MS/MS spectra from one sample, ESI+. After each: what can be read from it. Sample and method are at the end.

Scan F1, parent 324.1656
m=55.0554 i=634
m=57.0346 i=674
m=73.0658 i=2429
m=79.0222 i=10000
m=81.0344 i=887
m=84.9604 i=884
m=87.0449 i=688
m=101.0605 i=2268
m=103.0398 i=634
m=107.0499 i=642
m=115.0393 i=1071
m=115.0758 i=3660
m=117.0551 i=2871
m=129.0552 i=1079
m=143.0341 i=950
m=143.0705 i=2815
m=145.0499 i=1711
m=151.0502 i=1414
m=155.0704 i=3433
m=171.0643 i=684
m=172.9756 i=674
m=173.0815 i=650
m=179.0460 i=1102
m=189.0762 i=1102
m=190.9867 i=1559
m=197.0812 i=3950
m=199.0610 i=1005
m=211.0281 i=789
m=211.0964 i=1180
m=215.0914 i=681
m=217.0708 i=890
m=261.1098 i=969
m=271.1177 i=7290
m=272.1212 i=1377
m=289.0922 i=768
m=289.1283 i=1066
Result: Likely formula C13H22O8 ([M+NH4]+, ion C13H26NO8+). This scan alone may not settle the call. Observed at 2.8 min.
Peak formulas, by exact mass: 57.0346: C3H5O+; 73.0658: C4H9O+; 81.0344: C5H5O+; 87.0449: C4H7O2+; 101.0605: C5H9O2+; 103.0398: C4H7O3+; 107.0499: C7H7O+; 115.0393: C5H7O3+; 115.0758: C6H11O2+; 117.0551: C5H9O3+; 129.0552: C6H9O3+; 143.0341: C6H7O4+; 145.0499: C6H9O4+; 155.0704: C8H11O3+; 173.0815: C8H13O4+; 189.0762: C8H13O5+; 197.0812: C10H13O4+; 211.0964: C11H15O4+; 215.0914: C10H15O5+; 271.1177: C13H19O6+ loss of 2 H2O + NH3; 289.1283: C13H21O7+ loss of H2O + NH3

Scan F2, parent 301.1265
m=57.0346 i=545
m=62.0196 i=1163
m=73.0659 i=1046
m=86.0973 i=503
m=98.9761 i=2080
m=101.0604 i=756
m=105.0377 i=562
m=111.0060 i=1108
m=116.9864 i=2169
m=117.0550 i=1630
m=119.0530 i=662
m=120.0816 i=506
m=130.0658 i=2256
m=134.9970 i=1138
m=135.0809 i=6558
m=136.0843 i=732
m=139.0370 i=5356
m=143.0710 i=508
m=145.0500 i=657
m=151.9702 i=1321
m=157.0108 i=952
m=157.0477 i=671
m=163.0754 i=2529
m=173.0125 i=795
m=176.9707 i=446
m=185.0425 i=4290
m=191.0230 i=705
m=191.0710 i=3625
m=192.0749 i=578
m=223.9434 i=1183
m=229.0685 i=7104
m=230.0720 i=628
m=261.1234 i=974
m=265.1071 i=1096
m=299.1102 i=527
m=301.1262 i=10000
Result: Tentative composition C12H22NaO7+. Another ion of the same compound would help confirm this. Observed at 2.8 min.
Peak formulas, by exact mass: 73.0659: C4H9O+; 101.0604: C5H9O2+; 111.0060: C3H4NaO3+; 117.0550: C5H9O3+; 135.0809: C9H11O+; 139.0370: C5H8NaO3+; 145.0500: C6H9O4+; 157.0108: C4H6NaO5+; 157.0477: C5H10NaO4+; 163.0754: C10H11O2+; 185.0425: C6H10NaO5+; 191.0710: C11H11O3+; 229.0685: C8H14NaO6+ loss of C4H8O; 301.1262: precursor

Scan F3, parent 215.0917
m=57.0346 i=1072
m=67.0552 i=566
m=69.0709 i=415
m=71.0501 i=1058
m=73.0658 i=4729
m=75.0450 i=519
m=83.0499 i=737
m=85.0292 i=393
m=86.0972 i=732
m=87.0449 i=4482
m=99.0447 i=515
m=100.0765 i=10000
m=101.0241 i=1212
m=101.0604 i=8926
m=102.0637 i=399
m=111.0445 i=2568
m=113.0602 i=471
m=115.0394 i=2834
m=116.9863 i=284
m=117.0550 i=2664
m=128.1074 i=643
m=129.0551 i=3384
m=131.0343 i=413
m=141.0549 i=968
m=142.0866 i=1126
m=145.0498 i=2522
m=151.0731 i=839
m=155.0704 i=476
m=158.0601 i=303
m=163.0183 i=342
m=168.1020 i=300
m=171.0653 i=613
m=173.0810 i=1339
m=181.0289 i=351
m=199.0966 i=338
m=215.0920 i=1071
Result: Tentative composition C10H15O5+. May be an in-source fragment. Observed at 2.8 min.
Peak formulas, by exact mass: 57.0346: C3H5O+; 67.0552: C5H7+; 69.0709: C5H9+; 71.0501: C4H7O+; 73.0658: C4H9O+; 75.0450: C3H7O2+; 83.0499: C5H7O+; 87.0449: C4H7O2+; 99.0447: C5H7O2+; 101.0241: C4H5O3+; 101.0604: C5H9O2+; 111.0445: C6H7O2+; 113.0602: C6H9O2+; 115.0394: C5H7O3+; 117.0550: C5H9O3+ loss of C5H6O2; 129.0551: C6H9O3+ loss of C4H6O2; 131.0343: C5H7O4+ loss of C5H8O; 141.0549: C7H9O3+ loss of C3H6O2; 145.0498: C6H9O4+ loss of C4H6O; 155.0704: C8H11O3+ loss of C2H4O2; 171.0653: C8H11O4+ loss of C2H4O; 173.0810: C8H13O4+ loss of C2H2O; 215.0920: precursor

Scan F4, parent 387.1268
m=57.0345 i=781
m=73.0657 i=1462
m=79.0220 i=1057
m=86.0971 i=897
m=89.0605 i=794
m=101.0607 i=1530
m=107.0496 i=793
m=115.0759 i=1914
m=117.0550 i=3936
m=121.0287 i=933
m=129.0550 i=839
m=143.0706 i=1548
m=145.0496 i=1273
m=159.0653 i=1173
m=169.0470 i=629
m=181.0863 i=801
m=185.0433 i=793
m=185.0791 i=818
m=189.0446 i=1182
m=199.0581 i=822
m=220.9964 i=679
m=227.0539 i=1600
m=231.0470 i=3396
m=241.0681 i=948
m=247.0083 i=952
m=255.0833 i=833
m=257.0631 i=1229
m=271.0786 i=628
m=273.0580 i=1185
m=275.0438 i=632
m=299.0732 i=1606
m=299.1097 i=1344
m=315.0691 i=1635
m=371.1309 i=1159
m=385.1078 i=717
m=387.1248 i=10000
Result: Small ions: 129.0550 C6H9O3+, 117.0550 C5H9O3+, 115.0759 C6H11O2+, 107.0496 C7H7O+, 101.0607 C5H9O2+, 89.0605 C4H9O2+, 86.0971 C5H12N+, 73.0657 C4H9O+, 57.0345 C3H5O+. Often a marker: 89.0605 (polyethylene glycol unit), 86.0971 (leucine or isoleucine immonium); isomers are possible. No confident formula. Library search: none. Observed at 2.8 min.

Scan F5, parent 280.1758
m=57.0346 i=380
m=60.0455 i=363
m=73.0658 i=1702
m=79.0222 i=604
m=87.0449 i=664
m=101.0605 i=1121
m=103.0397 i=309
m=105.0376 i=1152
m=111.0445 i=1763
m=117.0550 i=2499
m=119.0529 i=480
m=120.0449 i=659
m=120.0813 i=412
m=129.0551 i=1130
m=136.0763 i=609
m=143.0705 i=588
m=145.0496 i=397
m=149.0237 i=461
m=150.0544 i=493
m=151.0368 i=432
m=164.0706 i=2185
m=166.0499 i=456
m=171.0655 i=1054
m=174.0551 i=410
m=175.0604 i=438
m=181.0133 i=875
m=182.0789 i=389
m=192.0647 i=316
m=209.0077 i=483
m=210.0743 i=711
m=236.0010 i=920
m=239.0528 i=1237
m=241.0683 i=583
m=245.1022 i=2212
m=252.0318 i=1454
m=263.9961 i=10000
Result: Small ions: 117.0550 C5H9O3+, 101.0605 C5H9O2+, 87.0449 C4H7O2+, 73.0658 C4H9O+. No confident formula. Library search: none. Observed at 2.8 min.

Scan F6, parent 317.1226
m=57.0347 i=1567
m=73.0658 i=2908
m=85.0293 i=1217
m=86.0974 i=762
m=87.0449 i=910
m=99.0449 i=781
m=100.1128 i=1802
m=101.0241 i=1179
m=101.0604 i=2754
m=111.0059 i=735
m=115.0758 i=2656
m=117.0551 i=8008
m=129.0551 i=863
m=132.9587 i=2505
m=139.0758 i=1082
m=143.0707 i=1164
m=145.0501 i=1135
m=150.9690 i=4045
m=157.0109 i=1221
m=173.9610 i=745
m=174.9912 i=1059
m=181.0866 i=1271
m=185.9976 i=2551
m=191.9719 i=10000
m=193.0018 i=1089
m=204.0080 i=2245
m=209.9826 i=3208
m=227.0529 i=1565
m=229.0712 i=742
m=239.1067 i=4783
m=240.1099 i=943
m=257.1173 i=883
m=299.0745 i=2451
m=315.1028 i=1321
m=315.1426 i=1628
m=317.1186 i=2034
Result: Small ions: 129.0551 C6H9O3+, 117.0551 C5H9O3+, 115.0758 C6H11O2+, 101.0604 C5H9O2+, 101.0241 C4H5O3+, 100.1128 C6H14N+, 99.0449 C5H7O2+, 87.0449 C4H7O2+, 86.0974 C5H12N+, 85.0293 C4H5O2+. No confident formula. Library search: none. Observed at 2.8 min.

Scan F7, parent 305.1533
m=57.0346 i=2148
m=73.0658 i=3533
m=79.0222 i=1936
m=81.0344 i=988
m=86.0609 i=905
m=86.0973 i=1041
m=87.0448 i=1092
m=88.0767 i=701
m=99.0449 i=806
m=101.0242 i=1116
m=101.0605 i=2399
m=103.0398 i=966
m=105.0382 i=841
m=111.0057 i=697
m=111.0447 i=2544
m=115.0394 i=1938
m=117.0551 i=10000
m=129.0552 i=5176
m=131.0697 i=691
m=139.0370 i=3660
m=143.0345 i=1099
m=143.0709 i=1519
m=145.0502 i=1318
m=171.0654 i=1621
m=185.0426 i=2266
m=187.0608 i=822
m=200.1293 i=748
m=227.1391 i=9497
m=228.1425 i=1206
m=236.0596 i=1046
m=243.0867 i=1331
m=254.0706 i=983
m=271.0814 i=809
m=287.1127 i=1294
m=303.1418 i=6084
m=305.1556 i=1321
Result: Small ions: 129.0552 C6H9O3+, 117.0551 C5H9O3+, 115.0394 C5H7O3+, 111.0447 C6H7O2+, 103.0398 C4H7O3+, 101.0605 C5H9O2+, 101.0242 C4H5O3+, 99.0449 C5H7O2+, 88.0767 C4H10NO+, 87.0448 C4H7O2+, 86.0973 C5H12N+, 86.0609 C4H8NO+, 81.0344 C5H5O+. No confident formula. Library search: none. Observed at 2.8 min.

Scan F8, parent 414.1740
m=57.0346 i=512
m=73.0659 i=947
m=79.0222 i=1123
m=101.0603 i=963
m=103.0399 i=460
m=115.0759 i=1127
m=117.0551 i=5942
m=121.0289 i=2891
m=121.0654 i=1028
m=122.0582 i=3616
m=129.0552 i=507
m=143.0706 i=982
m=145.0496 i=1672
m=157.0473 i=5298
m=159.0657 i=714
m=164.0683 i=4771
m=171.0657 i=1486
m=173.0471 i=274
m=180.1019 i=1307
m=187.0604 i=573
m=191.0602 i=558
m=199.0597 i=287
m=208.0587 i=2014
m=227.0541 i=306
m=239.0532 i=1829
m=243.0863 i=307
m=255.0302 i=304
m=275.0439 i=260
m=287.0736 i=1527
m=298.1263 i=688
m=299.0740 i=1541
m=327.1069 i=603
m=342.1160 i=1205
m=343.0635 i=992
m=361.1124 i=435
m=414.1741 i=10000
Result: Small ions: 129.0552 C6H9O3+, 121.0654 C8H9O+, 117.0551 C5H9O3+, 115.0759 C6H11O2+, 103.0399 C4H7O3+, 101.0603 C5H9O2+. Formula candidates: C17H29NNaO9+ (score 0.18, explains 89%). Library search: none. Observed at 2.8 min.

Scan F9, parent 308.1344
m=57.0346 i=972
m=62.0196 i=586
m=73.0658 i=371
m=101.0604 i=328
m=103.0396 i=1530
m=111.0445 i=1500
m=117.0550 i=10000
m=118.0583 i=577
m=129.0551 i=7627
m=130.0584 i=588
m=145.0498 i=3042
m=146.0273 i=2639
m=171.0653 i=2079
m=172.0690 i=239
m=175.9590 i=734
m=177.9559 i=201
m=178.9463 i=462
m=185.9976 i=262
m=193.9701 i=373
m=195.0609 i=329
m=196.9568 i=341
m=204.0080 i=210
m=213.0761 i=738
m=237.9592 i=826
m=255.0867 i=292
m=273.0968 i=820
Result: Likely formula C12H18O8 ([M+NH4]+, ion C12H22NO8+). Observed at 2.8 min.
Peak formulas, by exact mass: 57.0346: C3H5O+; 103.0396: C4H7O3+; 111.0445: C6H7O2+; 117.0550: C5H9O3+; 129.0551: C6H9O3+; 145.0498: C6H9O4+; 171.0653: C8H11O4+; 213.0761: C10H13O5+ loss of C2H9NO3; 273.0968: C12H17O7+ loss of H2O + NH3

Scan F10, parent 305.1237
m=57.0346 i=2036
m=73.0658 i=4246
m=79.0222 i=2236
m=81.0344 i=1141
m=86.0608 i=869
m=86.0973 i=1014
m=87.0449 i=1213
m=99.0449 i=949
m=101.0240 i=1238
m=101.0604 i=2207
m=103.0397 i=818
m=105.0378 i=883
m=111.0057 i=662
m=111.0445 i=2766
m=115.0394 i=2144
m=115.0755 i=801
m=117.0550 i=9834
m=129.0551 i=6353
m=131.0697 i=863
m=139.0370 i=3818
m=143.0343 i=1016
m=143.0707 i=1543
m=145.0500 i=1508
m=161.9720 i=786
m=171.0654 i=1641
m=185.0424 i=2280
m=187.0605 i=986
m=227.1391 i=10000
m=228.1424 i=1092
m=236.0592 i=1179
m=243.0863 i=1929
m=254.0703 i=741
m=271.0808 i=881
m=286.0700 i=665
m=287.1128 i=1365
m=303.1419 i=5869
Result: Small ions: 129.0551 C6H9O3+, 117.0550 C5H9O3+, 115.0394 C5H7O3+, 111.0445 C6H7O2+, 103.0397 C4H7O3+, 101.0604 C5H9O2+, 101.0240 C4H5O3+, 99.0449 C5H7O2+, 87.0449 C4H7O2+, 86.0973 C5H12N+, 86.0608 C4H8NO+, 81.0344 C5H5O+. No confident formula. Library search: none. Observed at 2.8 min.

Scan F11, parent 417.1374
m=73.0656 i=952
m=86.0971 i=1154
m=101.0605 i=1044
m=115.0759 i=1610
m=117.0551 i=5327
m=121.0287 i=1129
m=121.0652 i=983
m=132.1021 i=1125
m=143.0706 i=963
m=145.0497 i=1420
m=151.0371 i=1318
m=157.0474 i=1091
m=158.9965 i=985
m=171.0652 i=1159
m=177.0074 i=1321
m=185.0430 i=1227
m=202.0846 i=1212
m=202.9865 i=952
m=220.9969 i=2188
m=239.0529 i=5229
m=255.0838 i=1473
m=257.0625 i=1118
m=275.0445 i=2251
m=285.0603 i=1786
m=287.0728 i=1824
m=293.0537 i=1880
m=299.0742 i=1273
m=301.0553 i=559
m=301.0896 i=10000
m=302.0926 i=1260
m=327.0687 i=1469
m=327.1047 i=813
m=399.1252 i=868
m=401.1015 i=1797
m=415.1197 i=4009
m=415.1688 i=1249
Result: Small ions: 132.1021 C6H14NO2+, 121.0652 C8H9O+, 117.0551 C5H9O3+, 115.0759 C6H11O2+, 101.0605 C5H9O2+, 86.0971 C5H12N+, 73.0656 C4H9O+. No confident formula. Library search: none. Observed at 2.8 min.

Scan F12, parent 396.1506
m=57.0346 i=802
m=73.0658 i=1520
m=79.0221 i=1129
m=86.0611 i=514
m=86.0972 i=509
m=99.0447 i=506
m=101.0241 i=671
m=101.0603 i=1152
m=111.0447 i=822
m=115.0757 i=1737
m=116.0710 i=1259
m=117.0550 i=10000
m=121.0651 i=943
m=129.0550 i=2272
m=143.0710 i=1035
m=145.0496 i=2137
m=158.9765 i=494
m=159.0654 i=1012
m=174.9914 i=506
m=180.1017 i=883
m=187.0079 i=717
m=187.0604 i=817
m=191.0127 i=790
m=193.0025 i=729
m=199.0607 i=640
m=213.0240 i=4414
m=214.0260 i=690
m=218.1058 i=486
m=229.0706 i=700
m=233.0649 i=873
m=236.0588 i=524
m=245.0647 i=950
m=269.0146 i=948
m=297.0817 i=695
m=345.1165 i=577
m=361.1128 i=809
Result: Small ions: 129.0550 C6H9O3+, 121.0651 C8H9O+, 117.0550 C5H9O3+, 116.0710 C5H10NO2+, 115.0757 C6H11O2+, 111.0447 C6H7O2+, 101.0603 C5H9O2+, 101.0241 C4H5O3+, 99.0447 C5H7O2+, 86.0972 C5H12N+. No confident formula. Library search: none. Observed at 2.8 min.

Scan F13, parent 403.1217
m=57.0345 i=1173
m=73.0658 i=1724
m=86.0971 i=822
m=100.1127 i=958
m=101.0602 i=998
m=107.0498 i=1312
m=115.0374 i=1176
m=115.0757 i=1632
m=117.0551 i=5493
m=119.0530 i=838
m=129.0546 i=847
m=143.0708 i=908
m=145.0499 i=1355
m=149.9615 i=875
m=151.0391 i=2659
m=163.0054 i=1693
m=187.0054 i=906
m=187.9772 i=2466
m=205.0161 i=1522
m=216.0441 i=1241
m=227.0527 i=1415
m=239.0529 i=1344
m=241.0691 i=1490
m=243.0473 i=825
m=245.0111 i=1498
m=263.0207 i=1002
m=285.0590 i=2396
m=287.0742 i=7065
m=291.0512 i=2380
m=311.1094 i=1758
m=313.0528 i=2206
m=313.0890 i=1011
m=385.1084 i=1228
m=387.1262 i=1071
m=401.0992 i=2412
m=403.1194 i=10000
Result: Losses from the precursor: C6H10O5 to 241.0691. Small ions: 117.0551 C5H9O3+, 115.0757 C6H11O2+, 107.0498 C7H7O+, 101.0602 C5H9O2+, 100.1127 C6H14N+, 86.0971 C5H12N+, 73.0658 C4H9O+. No confident formula. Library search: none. Observed at 2.8 min.

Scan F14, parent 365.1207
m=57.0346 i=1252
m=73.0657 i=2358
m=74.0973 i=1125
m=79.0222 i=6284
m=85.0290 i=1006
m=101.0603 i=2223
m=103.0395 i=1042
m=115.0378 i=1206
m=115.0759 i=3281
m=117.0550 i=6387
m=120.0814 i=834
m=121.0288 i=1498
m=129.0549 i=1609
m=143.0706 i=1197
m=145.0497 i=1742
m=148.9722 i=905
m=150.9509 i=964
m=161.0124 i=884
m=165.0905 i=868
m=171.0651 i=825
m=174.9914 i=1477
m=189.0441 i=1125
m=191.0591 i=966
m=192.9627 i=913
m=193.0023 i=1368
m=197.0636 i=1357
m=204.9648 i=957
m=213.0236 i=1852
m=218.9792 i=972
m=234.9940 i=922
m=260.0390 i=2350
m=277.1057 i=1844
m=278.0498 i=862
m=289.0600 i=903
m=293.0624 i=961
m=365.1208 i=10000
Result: Small ions: 129.0549 C6H9O3+, 120.0814 C8H10N+, 117.0550 C5H9O3+, 115.0759 C6H11O2+, 103.0395 C4H7O3+, 101.0603 C5H9O2+, 85.0290 C4H5O2+, 74.0973 C4H12N+, 73.0657 C4H9O+. No confident formula. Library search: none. Observed at 2.8 min.

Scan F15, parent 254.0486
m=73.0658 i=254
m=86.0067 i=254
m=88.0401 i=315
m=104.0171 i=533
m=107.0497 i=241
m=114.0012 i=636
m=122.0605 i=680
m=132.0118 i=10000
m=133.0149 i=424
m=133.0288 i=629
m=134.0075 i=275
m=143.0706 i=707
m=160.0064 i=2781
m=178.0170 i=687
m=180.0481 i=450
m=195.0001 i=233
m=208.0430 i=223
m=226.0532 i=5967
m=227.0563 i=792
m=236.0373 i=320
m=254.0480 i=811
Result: Tentative composition C11H12NO4S+. Observed at 2.8 min.
Peak formulas, by exact mass: 104.0171: C3H6NOS+; 114.0012: C4H4NOS+; 122.0605: C7H8NO+; 132.0118: C4H6NO2S+; 133.0288: C8H5O2+; 160.0064: C5H6NO3S+ loss of C6H6O; 178.0170: C5H8NO4S+ loss of C6H4; 180.0481: C9H10NOS+ loss of C2H2O3; 226.0532: C10H12NO3S+ loss of CO; 254.0480: precursor

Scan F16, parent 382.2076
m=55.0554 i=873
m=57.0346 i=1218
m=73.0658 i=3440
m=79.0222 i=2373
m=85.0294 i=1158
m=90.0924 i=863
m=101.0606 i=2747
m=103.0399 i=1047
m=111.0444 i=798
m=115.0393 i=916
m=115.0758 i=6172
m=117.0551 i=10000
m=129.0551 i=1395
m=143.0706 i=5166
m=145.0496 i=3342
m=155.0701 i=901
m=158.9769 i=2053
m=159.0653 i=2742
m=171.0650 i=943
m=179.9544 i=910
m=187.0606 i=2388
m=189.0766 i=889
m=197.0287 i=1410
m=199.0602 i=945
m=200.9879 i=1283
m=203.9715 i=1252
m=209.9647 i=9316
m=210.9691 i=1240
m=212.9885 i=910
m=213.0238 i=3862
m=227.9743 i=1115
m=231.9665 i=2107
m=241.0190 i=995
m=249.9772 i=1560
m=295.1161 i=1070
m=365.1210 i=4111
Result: Small ions: 129.0551 C6H9O3+, 117.0551 C5H9O3+, 115.0758 C6H11O2+, 115.0393 C5H7O3+, 111.0444 C6H7O2+, 103.0399 C4H7O3+, 101.0606 C5H9O2+, 90.0924 C4H12NO+, 85.0294 C4H5O2+. No confident formula. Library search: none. Observed at 2.8 min.

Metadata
Organism: Fusarium fujikuroi
MS platform: Q Exactive
Sample: medium: high-nitrogen ICI medium (60 mM NH4NO3); treatment: unconditioned medium control; material: culture extract
Data set: Fusarium
Accession: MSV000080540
